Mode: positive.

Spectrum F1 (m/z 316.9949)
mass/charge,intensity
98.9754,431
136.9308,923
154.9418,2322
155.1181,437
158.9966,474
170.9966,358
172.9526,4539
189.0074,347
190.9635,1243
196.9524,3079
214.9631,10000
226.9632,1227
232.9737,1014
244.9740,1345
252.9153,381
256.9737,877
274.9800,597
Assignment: Reads as inorganic or metal-containing ion. Confidence 0.80. It comes off at 0.3 min.

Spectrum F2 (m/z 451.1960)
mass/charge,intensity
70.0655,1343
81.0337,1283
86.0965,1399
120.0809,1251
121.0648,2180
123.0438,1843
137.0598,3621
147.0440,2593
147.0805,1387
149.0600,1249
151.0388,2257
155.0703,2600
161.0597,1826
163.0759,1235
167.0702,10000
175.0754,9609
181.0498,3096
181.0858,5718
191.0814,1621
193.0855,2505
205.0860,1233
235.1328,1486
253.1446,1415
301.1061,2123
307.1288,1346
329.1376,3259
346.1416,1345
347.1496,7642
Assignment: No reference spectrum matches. Formula: undetermined. By mass alone: 155.0703 C8H11O3+, 121.0648 C8H9O+, 120.0809 C8H10N+, 86.0965 C5H12N+, 81.0337 C5H5O+, 70.0655 C4H8N+. It comes off at 2.1 min.

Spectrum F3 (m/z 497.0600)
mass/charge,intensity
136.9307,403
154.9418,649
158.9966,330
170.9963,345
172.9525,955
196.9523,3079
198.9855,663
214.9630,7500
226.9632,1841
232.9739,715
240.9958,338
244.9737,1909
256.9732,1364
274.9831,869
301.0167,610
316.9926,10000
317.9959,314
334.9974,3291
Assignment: Reads as inorganic or metal-containing ion. Confidence 0.80. It comes off at 0.3 min.

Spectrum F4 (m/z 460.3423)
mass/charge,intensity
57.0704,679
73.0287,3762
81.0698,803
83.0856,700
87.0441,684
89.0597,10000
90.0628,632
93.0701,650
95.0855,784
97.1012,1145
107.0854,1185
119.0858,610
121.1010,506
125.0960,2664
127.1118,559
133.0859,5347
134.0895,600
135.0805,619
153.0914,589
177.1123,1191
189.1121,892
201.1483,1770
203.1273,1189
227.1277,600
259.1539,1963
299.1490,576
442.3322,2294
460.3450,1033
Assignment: Ion formula probably C28H46NO4+. Confidence 0.89. It comes off at 4.1 min.
Peak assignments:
- 57.0704 C4H9+
- 73.0287 C3H5O2+
- 81.0698 C6H9+
- 83.0856 C6H11+
- 87.0441 C4H7O2+
- 93.0701 C7H9+
- 95.0855 C7H11+
- 97.1012 C7H13+
- 107.0854 C8H11+
- 119.0858 C9H11+
- 121.1010 C9H13+
- 125.0960 C8H13O+
- 127.1118 C8H15O+
- 135.0805 C9H11O+
- 153.0914 C9H13O2+
- 189.1121 C9H17O4+
- 201.1483 C11H21O3+
- 203.1273 C10H19O4+
- 227.1277 C12H19O4+
- 442.3322 C28H44NO3+
- 460.3450 C28H46NO4+ (precursor)

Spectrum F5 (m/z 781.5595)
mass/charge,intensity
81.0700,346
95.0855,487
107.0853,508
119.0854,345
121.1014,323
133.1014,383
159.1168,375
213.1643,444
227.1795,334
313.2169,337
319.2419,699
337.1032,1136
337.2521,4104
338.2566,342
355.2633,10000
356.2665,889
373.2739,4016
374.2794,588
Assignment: Ion formula probably C48H77O8+. Likely class: Steroids and steroid derivatives. Another ion of the same compound would help confirm this. Confidence 0.89. It comes off at 4.0 min.
Peak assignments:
- 95.0855 C7H11+
- 107.0853 C8H11+
- 213.1643 C16H21+
- 319.2419 C24H31+
- 337.2521 C24H33O+
- 355.2633 C24H35O2+
- 373.2739 C24H37O3+

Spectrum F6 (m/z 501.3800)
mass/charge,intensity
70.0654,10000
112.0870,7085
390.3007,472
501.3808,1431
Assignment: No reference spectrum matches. Formula candidates: C29H49N4O3+, score 0.64. Top candidate: [M+H]+ of C29H48N4O3. If C29H49N4O3+: assigned ions: 390.3007 C24H40NO3+, 112.0870 C5H10N3+, 70.0654 C4H8N+. It comes off at 3.6 min.

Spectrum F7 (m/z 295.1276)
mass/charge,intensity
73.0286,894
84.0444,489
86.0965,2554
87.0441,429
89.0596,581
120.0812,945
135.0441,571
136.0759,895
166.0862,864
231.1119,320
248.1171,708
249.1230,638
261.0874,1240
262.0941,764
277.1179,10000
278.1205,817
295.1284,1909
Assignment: Ion formula probably C12H20N2NaO5+. Another ion of the same compound would help confirm this. It comes off at 1.1 min.

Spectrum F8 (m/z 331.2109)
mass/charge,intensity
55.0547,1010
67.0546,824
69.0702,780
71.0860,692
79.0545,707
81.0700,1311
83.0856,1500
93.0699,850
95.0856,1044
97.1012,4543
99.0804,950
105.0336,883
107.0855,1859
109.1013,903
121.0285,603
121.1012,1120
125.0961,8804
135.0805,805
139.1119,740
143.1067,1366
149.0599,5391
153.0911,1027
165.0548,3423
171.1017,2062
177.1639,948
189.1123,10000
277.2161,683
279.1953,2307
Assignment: C17H31O6+; most likely C17H30O6 as [M+H]+. No structure assigned. Confidence 0.73. It comes off at 3.5 min.
Peak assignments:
- 55.0547 C4H7+
- 67.0546 C5H7+
- 69.0702 C5H9+
- 71.0860 C5H11+
- 79.0545 C6H7+
- 81.0700 C6H9+
- 83.0856 C6H11+
- 93.0699 C7H9+
- 95.0856 C7H11+
- 97.1012 C7H13+
- 99.0804 C6H11O+
- 105.0336 C7H5O+
- 107.0855 C8H11+
- 109.1013 C8H13+
- 121.0285 C7H5O2+
- 121.1012 C9H13+
- 125.0961 C8H13O+
- 135.0805 C9H11O+
- 139.1119 C9H15O+
- 143.1067 C8H15O2+
- 149.0599 C9H9O2+
- 153.0911 C9H13O2+
- 165.0548 C9H9O3+
- 171.1017 C9H15O3+
- 177.1639 C13H21+
- 189.1123 C9H17O4+

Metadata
Source given for the study: environmental samples
MS platform: Q Exactive
Preparation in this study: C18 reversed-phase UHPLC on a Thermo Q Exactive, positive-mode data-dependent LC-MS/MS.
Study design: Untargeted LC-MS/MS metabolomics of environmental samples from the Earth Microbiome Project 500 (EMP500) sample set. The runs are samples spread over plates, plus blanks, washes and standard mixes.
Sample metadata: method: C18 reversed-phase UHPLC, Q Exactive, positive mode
Study: EMP 500 Metabolomics
